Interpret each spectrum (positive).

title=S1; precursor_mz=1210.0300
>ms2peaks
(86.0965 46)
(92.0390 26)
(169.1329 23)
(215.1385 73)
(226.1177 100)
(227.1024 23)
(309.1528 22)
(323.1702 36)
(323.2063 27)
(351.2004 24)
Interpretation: Small ions: 86.0965 C5H12N+. Commonly read as 86.0965 (leucine or isoleucine immonium), though other structures fit. Retention 10.9 min.

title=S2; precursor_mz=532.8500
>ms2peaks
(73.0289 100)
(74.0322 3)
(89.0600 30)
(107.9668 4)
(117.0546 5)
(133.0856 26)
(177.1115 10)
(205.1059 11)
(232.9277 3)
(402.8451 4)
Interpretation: Small ions: 117.0546 C5H9O3+, 89.0600 C4H9O2+, 73.0289 C3H5O2+. Commonly read as 89.0600 (polyethylene glycol unit), though other structures fit. Retention 11.0 min.

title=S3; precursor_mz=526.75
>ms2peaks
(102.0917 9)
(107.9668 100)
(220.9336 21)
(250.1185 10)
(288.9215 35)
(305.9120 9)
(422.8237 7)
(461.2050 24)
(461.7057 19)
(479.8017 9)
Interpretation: Likely inorganic or metal-containing ion. Retention 11.1 min.

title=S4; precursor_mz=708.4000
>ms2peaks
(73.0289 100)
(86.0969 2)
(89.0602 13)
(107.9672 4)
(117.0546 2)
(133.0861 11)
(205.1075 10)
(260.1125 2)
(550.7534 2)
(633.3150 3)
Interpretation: Small ions: 89.0602 C4H9O2+, 73.0289 C3H5O2+. Retention 11.2 min.

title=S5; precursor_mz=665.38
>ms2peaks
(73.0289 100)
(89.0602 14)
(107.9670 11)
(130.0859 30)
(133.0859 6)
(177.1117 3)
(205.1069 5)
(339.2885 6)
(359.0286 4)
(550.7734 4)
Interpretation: Small ions: 89.0602 C4H9O2+, 73.0289 C3H5O2+. Retention 11.2 min.

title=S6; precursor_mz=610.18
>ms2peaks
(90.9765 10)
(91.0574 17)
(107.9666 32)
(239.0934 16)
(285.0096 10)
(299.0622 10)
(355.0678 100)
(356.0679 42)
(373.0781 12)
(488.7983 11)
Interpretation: Likely siloxane background ion. This scan alone may not settle the call. Retention 11.2 min.

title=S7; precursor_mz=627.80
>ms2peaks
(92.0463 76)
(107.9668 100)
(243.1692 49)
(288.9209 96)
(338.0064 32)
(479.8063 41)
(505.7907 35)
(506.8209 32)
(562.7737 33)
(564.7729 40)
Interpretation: Likely inorganic or metal-containing ion. Retention 11.3 min.

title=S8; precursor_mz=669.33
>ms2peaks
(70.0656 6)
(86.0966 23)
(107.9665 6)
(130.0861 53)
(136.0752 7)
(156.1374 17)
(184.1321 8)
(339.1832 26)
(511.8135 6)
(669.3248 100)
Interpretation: Small ions: 86.0966 C5H12N+, 70.0656 C4H8N+. Commonly read as 86.0966 (leucine or isoleucine immonium), though other structures fit. Retention 11.5 min.

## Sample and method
Organism or sample type: Nostoc punctiforme
Mass spectrometer: Q Exactive
Preparation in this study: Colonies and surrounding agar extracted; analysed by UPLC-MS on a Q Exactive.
Sample: genotype: wild type; extract: colony and surrounding agar; strain: ATCC 29133 (PCC 73102)
Data set: Nostoc punctiforme ATCC 29133
